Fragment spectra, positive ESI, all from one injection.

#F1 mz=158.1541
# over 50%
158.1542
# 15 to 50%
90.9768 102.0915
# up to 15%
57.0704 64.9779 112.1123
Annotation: C9H20NO+; most likely C9H19NO as [M+H]+. No structure assigned. tR 8.7 min.
Annotated peaks: 158.1542 = C9H20NO+ (precursor) | 102.0915 = C5H12NO+ (C4H8 lost) | 57.0704 = C4H9+

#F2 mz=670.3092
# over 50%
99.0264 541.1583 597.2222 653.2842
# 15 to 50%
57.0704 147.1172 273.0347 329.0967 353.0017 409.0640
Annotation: Losses from the precursor: NH3 to 653.2842. Low-mass fragments fit 147.1172 C11H15+, 57.0704 C4H9+. Formula: undetermined. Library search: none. tR 8.7 min.

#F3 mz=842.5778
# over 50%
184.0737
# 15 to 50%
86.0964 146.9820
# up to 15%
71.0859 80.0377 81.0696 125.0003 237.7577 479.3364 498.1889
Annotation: Low-mass fragments fit 86.0964 C5H12N+, 81.0696 C6H9+, 71.0859 C5H11+. Formula: undetermined. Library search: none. tR 8.7 min.

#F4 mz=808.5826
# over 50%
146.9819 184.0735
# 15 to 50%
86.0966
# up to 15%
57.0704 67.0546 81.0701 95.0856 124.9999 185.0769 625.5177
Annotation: Best ion formula, uncertain: C44H84NNaO8P+. tR 8.7 min.
Annotated peaks: 146.9819 = C2H5NaO4P+ | 95.0856 = C7H11+ | 86.0966 = C5H12N+ | 81.0701 = C6H9+

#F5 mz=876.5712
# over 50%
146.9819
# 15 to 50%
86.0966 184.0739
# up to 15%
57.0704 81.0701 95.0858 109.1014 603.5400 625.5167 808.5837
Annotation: Low-mass fragments fit 95.0858 C7H11+, 86.0966 C5H12N+, 81.0701 C6H9+. Formula: undetermined. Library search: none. tR 8.7 min.

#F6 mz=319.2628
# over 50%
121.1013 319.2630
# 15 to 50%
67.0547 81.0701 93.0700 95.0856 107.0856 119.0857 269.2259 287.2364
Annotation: A weak lead: FA 20:3;O methyl ester, C21H36O3, [M+H-H2O]+. tR 8.7 min.
Annotated peaks: 319.2630 = C21H35O2+ (precursor) | 287.2364 = C20H31O+ (CH4O lost) | 269.2259 = C20H29+ (CH6O2 lost) | 121.1013 = C9H13+ | 119.0857 = C9H11+ | 107.0856 = C8H11+ | 95.0856 = C7H11+ | 93.0700 = C7H9+ | 81.0701 = C6H9+ | 67.0547 = C5H7+

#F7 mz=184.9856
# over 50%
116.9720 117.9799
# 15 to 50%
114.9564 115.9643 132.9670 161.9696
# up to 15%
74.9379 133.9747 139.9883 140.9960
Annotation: Likely inorganic or metal-containing ion. tR 8.8 min.

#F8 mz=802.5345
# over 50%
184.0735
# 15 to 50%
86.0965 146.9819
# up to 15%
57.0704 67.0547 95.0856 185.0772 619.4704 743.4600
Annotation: Best ion formula, uncertain: C44H78NNaO8P+. Class: Glycerophospholipids. tR 8.8 min.
Annotated peaks: 743.4600 = C41H69NaO8P+ (C3H9N lost) | 146.9819 = C2H5NaO4P+ | 95.0856 = C7H11+ | 86.0965 = C5H12N+

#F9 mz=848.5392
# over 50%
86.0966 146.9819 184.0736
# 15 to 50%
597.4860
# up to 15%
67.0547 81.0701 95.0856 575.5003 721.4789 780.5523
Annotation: Best ion formula, uncertain: C45H80NNaO10P+. This ion alone may not settle the call. tR 8.8 min.
Annotated peaks: 575.5003 = C35H68NaO4+ | 146.9819 = C2H5NaO4P+ | 95.0856 = C7H11+ | 86.0966 = C5H12N+ | 81.0701 = C6H9+ | 67.0547 = C5H7+

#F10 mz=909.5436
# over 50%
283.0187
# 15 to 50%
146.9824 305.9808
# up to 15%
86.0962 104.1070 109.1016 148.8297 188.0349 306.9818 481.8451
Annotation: Low-mass fragments fit 109.1016 C8H13+, 104.1070 C5H14NO+, 86.0962 C5H12N+. Formula: undetermined. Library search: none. tR 8.9 min.

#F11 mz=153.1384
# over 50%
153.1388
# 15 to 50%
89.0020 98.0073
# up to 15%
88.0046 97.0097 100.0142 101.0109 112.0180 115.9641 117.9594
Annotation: Best ion formula, uncertain: C9H17N2+. A better scan would help confirm this. tR 8.9 min.

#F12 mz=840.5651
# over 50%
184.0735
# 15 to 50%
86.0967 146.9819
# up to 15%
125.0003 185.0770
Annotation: Best ion formula, uncertain: C46H81NO10P+. The selected precursor is its M+2 isotope peak. tR 8.9 min.

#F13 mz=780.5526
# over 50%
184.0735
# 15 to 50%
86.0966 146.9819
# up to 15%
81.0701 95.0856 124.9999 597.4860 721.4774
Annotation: A weak lead: PC 36:5, C44H78NO8P, [M+H]+. tR 9.0 min.
Annotated peaks: 184.0735 = C5H15NO4P+ | 124.9999 = C2H6O4P+ | 86.0966 = C5H12N+

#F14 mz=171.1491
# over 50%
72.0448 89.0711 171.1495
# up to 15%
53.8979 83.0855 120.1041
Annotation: Tentatively 3-Cyclohexyl-1,1-dimethylurea, CN(C)C(=O)NC1CCCCC1 (C9H18N2O, [M+H]+). tR 9.0 min.
Chance of each structure for C9H18N2O [M+H]+: 3-Cyclohexyl-1,1-dimethylurea, CN(C)C(=O)NC1CCCCC1: 0.66 | none of these: 0.34
Annotated peaks: 171.1495 = C9H19N2O+ (precursor) | 89.0711 = C3H9N2O+ (C6H10 lost) | 83.0855 = C6H11+ (C3H8N2O lost) | 72.0448 = C3H6NO+ (C6H13N lost)

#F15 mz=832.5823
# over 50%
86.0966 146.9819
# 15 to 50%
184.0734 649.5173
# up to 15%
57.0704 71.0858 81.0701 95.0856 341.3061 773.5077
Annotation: C46H84NNaO8P+; most likely C46H84NO8P as [M+Na]+. No structure assigned. Class: Glycerophospholipids. tR 9.0 min.
Annotated peaks: 773.5077 = C43H75NaO8P+ (C3H9N lost) | 341.3061 = C21H41O3+ | 146.9819 = C2H5NaO4P+ | 95.0856 = C7H11+ | 86.0966 = C5H12N+ | 81.0701 = C6H9+ | 71.0858 = C5H11+ | 57.0704 = C4H9+

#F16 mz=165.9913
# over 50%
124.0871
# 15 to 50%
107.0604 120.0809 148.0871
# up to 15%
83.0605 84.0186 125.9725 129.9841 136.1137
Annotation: Formula: undetermined. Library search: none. tR 9.0 min.

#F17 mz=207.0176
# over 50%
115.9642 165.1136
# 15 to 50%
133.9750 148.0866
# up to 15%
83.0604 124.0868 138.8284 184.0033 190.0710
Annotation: Low-mass fragments fit 83.0604 C4H7N2+. Formula: undetermined. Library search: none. tR 9.0 min.

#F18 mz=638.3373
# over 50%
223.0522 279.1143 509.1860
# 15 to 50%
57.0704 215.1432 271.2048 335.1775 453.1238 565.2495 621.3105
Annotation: Tentatively CC(C)(C)c1ccc(OP2OCC3(CO2)COP(=O)(Oc2ccc(C(C)(C)C)cc2C(C)(C)C)OC3)c(C(C)(C)C)c1 (C33H50O7P2, [M+NH4]+). tR 9.0 min.
Chance of each structure for C33H50O7P2 [M+NH4]+: CC(C)(C)c1ccc(OP2OCC3(CO2)COP(=O)(Oc2ccc(C(C)(C)C)cc2C(C)(C)C)OC3)c(C(C)(C)C)c1: 0.55 | none of these: 0.45
Annotated peaks: 621.3105 = C33H51O7P2+ (NH3 lost) | 565.2495 = C29H43O7P2+ (C4H11N lost) | 509.1860 = C25H35O7P2+ | 453.1238 = C21H27O7P2+ | 335.1775 = C19H28O3P+ | 279.1143 = C15H20O3P+ | 271.2048 = C19H27O+ | 223.0522 = C11H12O3P+ | 215.1432 = C15H19O+ | 57.0704 = C4H9+

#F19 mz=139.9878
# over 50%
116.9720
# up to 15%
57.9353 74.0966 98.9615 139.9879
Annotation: Likely nickel adduct ion: NiC4H6N2+. tR 9.1 min.

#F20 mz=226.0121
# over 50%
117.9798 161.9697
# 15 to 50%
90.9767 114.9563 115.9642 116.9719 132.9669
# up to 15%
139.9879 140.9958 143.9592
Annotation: Likely inorganic or metal-containing ion. tR 9.1 min.

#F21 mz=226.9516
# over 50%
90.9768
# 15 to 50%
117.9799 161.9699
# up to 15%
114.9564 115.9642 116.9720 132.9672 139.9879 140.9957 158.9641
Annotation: Likely inorganic or metal-containing ion. tR 9.2 min.

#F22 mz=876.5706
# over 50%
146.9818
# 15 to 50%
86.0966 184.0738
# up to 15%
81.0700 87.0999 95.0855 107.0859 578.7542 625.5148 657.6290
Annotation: Low-mass fragments fit 86.0966 C5H12N+, 81.0700 C6H9+. Formula: undetermined. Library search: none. tR 9.2 min.

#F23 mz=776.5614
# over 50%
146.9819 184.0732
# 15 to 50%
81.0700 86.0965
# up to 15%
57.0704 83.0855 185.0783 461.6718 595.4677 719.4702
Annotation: Ion formula C45H79NO7P+; adduct and structure open. Class: Glycerophospholipids. A better scan would help confirm this. tR 9.3 min.
Annotated peaks: 184.0732 = C5H15NO4P+ | 86.0965 = C5H12N+ | 83.0855 = C6H11+ | 81.0700 = C6H9+ | 57.0704 = C4H9+

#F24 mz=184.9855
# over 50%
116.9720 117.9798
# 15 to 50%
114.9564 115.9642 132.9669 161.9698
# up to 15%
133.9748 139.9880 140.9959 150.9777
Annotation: Likely inorganic or metal-containing ion. tR 9.3 min.

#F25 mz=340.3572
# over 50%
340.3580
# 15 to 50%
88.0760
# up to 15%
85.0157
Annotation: Ion formula C22H46NO+; adduct and structure open. A better scan would help confirm this. tR 9.3 min.
Chance of each structure for C22H45NO [M+H]+: Docosanamide, CCCCCCCCCCCCCCCCCCCCCC(N)=O: 0.20 | 4-octadecylmorpholine, CCCCCCCCCCCCCCCCCCN1CCOCC1: 0.09 | 4-(16-methylheptadecyl)morpholine, CC(C)CCCCCCCCCCCCCCCN1CCOCC1: 0.06 | none of these: 0.65
Annotated peaks: 340.3580 = C22H46NO+ (precursor) | 88.0760 = C4H10NO+

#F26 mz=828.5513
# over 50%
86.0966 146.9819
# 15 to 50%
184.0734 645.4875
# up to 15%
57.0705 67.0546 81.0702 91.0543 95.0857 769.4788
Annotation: C46H80NNaO8P+; most likely C46H80NO8P as [M+Na]+. No structure assigned. Class: Glycerophospholipids. tR 9.3 min.
Annotated peaks: 769.4788 = C43H71NaO8P+ (C3H9N lost) | 146.9819 = C2H5NaO4P+ | 95.0857 = C7H11+ | 91.0543 = C7H7+ | 86.0966 = C5H12N+ | 81.0702 = C6H9+ | 67.0546 = C5H7+ | 57.0705 = C4H9+

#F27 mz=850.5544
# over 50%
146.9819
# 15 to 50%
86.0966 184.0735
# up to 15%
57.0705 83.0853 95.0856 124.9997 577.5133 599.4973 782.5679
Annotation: Low-mass fragments fit 95.0856 C7H11+, 86.0966 C5H12N+, 57.0705 C4H9+. Formula: undetermined. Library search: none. tR 9.3 min.

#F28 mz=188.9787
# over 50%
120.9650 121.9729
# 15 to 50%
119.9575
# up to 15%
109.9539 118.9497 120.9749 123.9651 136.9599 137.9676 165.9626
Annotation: Likely inorganic or metal-containing ion. tR 9.4 min.
